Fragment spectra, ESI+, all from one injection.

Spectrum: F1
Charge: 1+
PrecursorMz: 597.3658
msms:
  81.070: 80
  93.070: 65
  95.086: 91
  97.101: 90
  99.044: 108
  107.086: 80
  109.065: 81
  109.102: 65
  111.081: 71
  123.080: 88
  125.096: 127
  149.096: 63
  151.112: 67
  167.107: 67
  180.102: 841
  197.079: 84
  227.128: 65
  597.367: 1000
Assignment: Tentatively Stercobilinogen, CCC1C(=O)NC(Cc2[nH]c(Cc3[nH]c(CC4NC(=O)C(C)C4CC)c(C)c3CCC(=O)O)c(CCC(=O)O)c2C)C1C (C33H48N4O6, [M+H]+). A better scan would help confirm this. Observed at 270 s.
Possible structures for C33H48N4O6 [M+H]+ (probability): Stercobilinogen, CCC1C(=O)NC(Cc2[nH]c(Cc3[nH]c(CC4NC(=O)C(C)C4CC)c(C)c3CCC(=O)O)c(CCC(=O)O)c2C)C1C: 0.66; none of these: 0.34
Peak assignments: 597.367: C33H49N4O6+ precursor; 197.079: C8H11N3O3+•; 180.102: C10H14NO2+; 167.107: C10H15O2+; 151.112: C10H15O+; 149.096: C10H13O+; 111.081: C7H11O+; 109.102: C8H13+; 109.065: C7H9O+; 107.086: C8H11+; 99.044: C5H7O2+; 97.101: C7H13+; 95.086: C7H11+; 93.070: C7H9+; 81.070: C6H9+

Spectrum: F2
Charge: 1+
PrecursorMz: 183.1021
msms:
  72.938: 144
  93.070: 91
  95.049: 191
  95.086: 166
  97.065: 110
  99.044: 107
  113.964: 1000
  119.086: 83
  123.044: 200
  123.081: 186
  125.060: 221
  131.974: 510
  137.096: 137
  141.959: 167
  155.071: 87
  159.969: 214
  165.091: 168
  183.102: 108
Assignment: Ion C10H15O3+, likely [M+H]+ of C10H14O3; structure open. Some main peaks are unassigned, so the spectrum may be mixed. Observed at 271 s.

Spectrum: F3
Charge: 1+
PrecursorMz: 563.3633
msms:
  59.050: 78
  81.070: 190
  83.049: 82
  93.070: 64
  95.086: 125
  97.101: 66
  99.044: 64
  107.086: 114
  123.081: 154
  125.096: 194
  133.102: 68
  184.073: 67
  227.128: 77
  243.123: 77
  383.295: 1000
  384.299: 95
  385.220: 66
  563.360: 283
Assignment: Small ions: 107.086 C8H11+, 97.101 C7H13+, 95.086 C7H11+, 93.070 C7H9+, 83.049 C5H7O+, 81.070 C6H9+, 59.050 C3H7O+. No formula scored well. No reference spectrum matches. Observed at 271 s.

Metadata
Species: Homo sapiens
Mass spectrometer: Q Exactive
Preparation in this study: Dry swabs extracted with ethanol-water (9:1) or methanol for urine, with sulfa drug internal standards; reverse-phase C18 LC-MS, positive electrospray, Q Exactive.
Material: vagina
Clinical group: healthy
Extract: ethanol-water (9:1)
Method: C18 positive ESI, Q Exactive
Data set: Amerindians UrbanizationGradient
